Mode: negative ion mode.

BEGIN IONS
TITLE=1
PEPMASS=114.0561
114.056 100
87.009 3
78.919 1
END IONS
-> Composition C5H8NO2-; not identified further. A better scan would help confirm this. tR 369 s. Energy setting: 40.

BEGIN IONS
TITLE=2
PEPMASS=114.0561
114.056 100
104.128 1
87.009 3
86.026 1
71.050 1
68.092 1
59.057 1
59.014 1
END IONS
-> Composition C5H8NO2-; not identified further. A better scan would help confirm this. tR 381 s. Energy setting: 40.

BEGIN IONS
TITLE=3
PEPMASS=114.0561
114.056 100 C5H8NO2- precursor
68.998 2 C3HO2-
59.013 1 C2H3O2-
END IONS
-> Likely formula C5H9NO2 ([M-H]-, ion C5H8NO2-). A better scan would help confirm this. Estimated probability 0.88. tR 404 s. Energy setting: 40.
Ranked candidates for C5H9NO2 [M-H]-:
- Proline, O=C(O)C1CCCN1 0.40
- none of these 0.60

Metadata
Source: Mus musculus
Instrument: Thermo Q Exactive Orbitrap
Study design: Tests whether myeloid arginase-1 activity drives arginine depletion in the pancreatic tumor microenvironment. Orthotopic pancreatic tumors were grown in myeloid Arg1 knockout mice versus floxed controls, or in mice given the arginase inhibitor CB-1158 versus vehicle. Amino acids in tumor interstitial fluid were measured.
Sample: dose: 100 mg/kg; material: tumor interstitial fluid (pancreatic ductal adenocarcinoma); time: 2 hours after treatment; treatment: arginase inhibitor CB-1158; chromatography: HILIC; XBridge Amide (100 x 4.6mm,3.5um)
Data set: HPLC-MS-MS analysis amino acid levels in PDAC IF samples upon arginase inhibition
